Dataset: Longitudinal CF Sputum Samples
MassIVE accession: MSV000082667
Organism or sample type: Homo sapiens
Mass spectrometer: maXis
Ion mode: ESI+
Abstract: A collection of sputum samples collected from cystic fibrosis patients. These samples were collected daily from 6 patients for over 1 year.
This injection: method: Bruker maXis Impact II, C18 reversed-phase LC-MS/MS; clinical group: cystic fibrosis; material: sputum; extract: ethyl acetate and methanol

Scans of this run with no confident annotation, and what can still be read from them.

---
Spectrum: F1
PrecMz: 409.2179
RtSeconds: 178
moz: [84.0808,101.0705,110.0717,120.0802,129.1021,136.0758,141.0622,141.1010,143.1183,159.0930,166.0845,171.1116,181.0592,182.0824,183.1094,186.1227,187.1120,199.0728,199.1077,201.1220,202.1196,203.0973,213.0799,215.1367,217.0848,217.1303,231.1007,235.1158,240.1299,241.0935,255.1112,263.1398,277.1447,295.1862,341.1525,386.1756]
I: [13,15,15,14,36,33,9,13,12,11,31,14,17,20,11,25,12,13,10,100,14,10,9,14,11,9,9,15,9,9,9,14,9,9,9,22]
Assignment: Low-mass fragments fit 143.1183 C7H15N2O+, 136.0758 C8H10NO+, 129.1021 C6H13N2O+, 120.0802 C8H10N+, 101.0705 C4H9N2O+, 84.0808 C5H10N+. Often a marker: 136.0758 (tyrosine immonium); isomers are possible.

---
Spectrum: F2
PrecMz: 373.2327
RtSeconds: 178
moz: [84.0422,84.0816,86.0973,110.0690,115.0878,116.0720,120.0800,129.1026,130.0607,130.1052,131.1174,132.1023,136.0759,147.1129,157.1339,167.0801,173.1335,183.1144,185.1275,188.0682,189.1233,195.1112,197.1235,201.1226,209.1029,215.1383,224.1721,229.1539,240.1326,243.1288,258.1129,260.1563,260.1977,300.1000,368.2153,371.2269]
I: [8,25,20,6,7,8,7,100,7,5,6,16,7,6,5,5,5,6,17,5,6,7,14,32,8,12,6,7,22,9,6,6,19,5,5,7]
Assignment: Best ion formula, uncertain: C18H33N2O6+. Likely class: Carboxylic acids and derivatives. Confidence 0.53.
Candidates for C18H32N2O6 [M+H]+, with the chance of each: Bengamide E', CCC(C)C=CC(O)C(O)C(O)C(OC)C(=O)NC1CCCCNC1=O: 32%; not listed: 68%
Peak assignments: 229.1539 C11H21N2O3+; 215.1383 C10H19N2O3+; 201.1226 C9H17N2O3+; 189.1233 C8H17N2O3+; 185.1275 C9H17N2O2+; 157.1339 C8H17N2O+; 147.1129 C6H15N2O2+; 136.0759 C8H10NO+; 132.1023 C6H14NO2+; 131.1174 C6H15N2O+; 129.1026 C6H13N2O+; 120.0800 C8H10N+

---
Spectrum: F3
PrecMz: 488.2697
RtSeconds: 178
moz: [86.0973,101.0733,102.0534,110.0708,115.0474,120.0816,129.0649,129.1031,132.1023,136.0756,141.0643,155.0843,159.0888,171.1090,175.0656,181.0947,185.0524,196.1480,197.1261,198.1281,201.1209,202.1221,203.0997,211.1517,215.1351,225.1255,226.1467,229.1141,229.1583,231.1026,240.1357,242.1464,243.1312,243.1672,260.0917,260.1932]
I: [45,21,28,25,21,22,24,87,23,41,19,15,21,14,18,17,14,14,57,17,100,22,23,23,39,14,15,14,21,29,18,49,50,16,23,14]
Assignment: Likely formula C21H37N5O8 ([M+H]+, ion C21H38N5O8+). A better scan would help confirm this. Confidence 0.87.
Peak assignments: 243.1312 C9H17N5O3+•; 242.1464 C6H20N5O5+; 229.1583 C16H21O+; 229.1141 C5H17N4O6+; 226.1467 C15H18N2+•; 225.1255 C14H15N3+•; 197.1261 C8H15N5O+•; 155.0843 C12H11+; 136.0756 C8H10NO+; 132.1023 C6H14NO2+; 129.0649 C5H9N2O2+; 110.0708 C5H8N3+

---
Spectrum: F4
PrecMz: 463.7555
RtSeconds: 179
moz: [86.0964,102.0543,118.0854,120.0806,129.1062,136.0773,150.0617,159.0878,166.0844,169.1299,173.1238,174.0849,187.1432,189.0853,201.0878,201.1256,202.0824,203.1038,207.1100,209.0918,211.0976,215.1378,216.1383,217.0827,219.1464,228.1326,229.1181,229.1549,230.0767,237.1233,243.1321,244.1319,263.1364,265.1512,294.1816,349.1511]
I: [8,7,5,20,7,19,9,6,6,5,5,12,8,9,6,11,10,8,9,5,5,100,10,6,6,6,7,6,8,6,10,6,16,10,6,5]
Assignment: Low-mass fragments fit 120.0806 C8H10N+, 118.0854 C5H12NO2+, 102.0543 C4H8NO2+, 86.0964 C5H12N+. Often a marker: 120.0806 (phenylalanine immonium); isomers are possible.

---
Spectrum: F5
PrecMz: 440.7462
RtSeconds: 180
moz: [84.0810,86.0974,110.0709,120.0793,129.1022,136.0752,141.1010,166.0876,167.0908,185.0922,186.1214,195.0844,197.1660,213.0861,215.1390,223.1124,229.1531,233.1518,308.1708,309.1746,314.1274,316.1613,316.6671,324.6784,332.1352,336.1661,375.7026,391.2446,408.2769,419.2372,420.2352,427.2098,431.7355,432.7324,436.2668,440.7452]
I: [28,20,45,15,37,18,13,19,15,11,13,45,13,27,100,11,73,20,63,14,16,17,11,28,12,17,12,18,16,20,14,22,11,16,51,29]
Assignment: Low-mass fragments fit 136.0752 C8H10NO+, 129.1022 C6H13N2O+, 110.0709 C5H8N3+, 84.0810 C5H10N+. Often a marker: 136.0752 (tyrosine immonium), 110.0709 (histidine immonium), 84.0810 (lysine or pipecolate immonium); isomers are possible.

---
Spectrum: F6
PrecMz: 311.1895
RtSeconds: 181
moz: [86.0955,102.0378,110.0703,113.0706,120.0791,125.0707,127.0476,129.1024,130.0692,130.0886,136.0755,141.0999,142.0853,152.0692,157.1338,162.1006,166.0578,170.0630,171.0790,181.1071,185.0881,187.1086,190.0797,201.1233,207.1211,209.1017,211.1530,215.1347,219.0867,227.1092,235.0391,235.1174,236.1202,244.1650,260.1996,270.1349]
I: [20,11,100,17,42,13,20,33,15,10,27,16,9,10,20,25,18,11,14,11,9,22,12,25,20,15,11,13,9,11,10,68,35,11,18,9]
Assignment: Low-mass fragments fit 157.1338 C8H17N2O+, 136.0755 C8H10NO+, 129.1024 C6H13N2O+, 125.0707 C6H9N2O+, 113.0706 C5H9N2O+, 110.0703 C5H8N3+, 86.0955 C5H12N+. Often a marker: 136.0755 (tyrosine immonium), 110.0703 (histidine immonium), 86.0955 (leucine or isoleucine immonium); isomers are possible.

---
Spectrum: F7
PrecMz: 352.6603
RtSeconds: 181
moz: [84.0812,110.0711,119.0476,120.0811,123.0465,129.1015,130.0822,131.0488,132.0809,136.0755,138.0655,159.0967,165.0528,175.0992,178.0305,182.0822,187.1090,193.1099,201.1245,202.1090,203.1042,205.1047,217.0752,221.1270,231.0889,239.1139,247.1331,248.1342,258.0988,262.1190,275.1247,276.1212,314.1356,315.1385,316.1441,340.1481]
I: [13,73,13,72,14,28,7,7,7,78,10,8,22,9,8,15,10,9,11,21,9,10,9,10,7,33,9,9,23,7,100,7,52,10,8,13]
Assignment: Low-mass fragments fit 138.0655 C6H8N3O+, 136.0755 C8H10NO+, 132.0809 C9H10N+, 120.0811 C8H10N+, 110.0711 C5H8N3+, 84.0812 C5H10N+. Often a marker: 136.0755 (tyrosine immonium), 120.0811 (phenylalanine immonium), 110.0711 (histidine immonium); isomers are possible.

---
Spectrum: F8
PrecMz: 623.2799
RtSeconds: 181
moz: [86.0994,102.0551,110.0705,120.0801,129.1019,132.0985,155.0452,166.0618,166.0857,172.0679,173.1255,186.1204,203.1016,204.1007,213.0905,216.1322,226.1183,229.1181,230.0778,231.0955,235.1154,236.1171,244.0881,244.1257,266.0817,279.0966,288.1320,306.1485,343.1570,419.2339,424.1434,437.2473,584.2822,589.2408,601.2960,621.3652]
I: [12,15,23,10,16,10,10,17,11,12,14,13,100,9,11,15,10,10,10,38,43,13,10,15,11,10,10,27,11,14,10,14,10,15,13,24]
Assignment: Low-mass fragments fit 155.0452 C6H7N2O3+, 129.1019 C6H13N2O+, 120.0801 C8H10N+, 110.0705 C5H8N3+, 102.0551 C4H8NO2+. Often a marker: 110.0705 (histidine immonium); isomers are possible.

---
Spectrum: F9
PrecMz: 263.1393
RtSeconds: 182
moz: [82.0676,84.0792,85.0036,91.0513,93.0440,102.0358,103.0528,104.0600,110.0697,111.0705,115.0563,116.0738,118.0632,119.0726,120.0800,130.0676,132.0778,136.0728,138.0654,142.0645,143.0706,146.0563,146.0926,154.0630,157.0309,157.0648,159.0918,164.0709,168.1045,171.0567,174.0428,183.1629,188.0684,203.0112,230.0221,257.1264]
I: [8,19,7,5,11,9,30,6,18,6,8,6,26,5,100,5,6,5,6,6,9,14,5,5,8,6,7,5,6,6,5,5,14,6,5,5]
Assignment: Composition C14H19N2O3+; not identified further. A better scan would help confirm this.

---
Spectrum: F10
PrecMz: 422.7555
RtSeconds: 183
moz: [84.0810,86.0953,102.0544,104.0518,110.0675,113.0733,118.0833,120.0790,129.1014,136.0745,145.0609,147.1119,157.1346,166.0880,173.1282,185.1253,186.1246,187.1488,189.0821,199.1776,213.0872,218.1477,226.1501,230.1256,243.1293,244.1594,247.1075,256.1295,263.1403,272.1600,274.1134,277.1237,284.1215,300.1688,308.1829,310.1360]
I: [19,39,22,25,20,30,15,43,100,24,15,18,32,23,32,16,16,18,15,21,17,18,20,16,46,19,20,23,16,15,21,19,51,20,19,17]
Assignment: Low-mass fragments fit 173.1282 C8H17N2O2+, 147.1119 C6H15N2O2+, 102.0544 C4H8NO2+, 84.0810 C5H10N+. Often a marker: 84.0810 (lysine or pipecolate immonium); isomers are possible.

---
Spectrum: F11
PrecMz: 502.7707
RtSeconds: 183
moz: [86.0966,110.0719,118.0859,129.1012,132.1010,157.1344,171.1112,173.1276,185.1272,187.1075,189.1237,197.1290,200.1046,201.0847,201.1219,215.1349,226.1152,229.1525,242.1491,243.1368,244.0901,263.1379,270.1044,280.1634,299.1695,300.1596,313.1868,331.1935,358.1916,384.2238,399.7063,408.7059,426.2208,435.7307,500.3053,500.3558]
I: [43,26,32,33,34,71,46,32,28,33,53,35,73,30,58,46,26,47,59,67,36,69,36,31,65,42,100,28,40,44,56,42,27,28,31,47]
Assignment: Low-mass fragments fit 118.0859 C5H12NO2+, 86.0966 C5H12N+. Often a marker: 86.0966 (leucine or isoleucine immonium); isomers are possible.

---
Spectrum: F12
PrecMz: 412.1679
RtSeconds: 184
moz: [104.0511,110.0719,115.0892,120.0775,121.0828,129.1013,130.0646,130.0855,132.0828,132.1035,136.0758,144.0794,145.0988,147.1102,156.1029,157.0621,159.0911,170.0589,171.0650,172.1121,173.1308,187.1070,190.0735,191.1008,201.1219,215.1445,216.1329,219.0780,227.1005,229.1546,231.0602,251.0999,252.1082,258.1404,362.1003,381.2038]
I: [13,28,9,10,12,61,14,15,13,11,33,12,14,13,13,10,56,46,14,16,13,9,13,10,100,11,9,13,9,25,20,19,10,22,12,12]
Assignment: Low-mass fragments fit 172.1121 C12H14N+, 159.0911 C10H11N2+, 136.0758 C8H10NO+, 130.0646 C9H8N+. Often a marker: 159.0911 (tryptophan immonium), 136.0758 (tyrosine immonium); isomers are possible.

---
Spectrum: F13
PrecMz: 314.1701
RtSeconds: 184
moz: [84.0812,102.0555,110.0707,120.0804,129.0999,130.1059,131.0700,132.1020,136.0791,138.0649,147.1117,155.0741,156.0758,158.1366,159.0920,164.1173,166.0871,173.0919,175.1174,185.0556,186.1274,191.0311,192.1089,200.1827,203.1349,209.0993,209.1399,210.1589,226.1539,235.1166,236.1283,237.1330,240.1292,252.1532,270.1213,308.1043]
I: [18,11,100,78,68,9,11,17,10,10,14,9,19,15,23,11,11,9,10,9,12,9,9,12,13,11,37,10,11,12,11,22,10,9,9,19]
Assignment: Low-mass fragments fit 173.0919 C7H13N2O3+, 164.1173 C9H14N3+, 156.0758 C6H10N3O2+, 147.1117 C6H15N2O2+, 132.1020 C6H14NO2+, 131.0700 C6H11O3+, 120.0804 C8H10N+, 110.0707 C5H8N3+, 84.0812 C5H10N+. Often a marker: 120.0804 (phenylalanine immonium), 110.0707 (histidine immonium), 84.0812 (lysine or pipecolate immonium); isomers are possible.

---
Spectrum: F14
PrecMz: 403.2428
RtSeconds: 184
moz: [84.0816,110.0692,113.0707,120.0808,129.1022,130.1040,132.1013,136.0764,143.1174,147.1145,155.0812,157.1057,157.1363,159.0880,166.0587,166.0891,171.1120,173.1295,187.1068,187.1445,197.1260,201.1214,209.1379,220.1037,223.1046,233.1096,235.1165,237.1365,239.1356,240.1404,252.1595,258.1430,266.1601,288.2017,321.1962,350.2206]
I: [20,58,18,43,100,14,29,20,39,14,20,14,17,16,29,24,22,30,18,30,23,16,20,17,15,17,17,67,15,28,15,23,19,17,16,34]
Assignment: Low-mass fragments fit 155.0812 C7H11N2O2+, 129.1022 C6H13N2O+, 120.0808 C8H10N+, 113.0707 C5H9N2O+. Often a marker: 120.0808 (phenylalanine immonium); isomers are possible.

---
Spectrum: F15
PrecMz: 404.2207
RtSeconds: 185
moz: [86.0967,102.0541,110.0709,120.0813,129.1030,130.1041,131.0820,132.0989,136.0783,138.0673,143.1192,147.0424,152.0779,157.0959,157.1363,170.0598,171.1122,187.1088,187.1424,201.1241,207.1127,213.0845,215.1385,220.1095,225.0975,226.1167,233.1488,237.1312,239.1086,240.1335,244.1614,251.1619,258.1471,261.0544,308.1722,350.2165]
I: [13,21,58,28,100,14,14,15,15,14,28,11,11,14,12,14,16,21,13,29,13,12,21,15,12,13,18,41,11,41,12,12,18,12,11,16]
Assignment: Low-mass fragments fit 110.0709 C5H8N3+, 102.0541 C4H8NO2+, 86.0967 C5H12N+. Often a marker: 110.0709 (histidine immonium); isomers are possible.

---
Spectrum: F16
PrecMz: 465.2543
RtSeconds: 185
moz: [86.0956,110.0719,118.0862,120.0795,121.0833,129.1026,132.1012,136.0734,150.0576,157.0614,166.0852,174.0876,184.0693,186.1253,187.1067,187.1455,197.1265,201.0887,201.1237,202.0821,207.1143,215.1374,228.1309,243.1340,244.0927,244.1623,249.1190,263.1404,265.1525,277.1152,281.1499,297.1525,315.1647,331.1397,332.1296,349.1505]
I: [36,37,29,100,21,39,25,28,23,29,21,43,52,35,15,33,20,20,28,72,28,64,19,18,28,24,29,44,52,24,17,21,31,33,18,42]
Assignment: Low-mass fragments fit 129.1026 C6H13N2O+, 118.0862 C5H12NO2+, 86.0956 C5H12N+. Often a marker: 86.0956 (leucine or isoleucine immonium); isomers are possible.
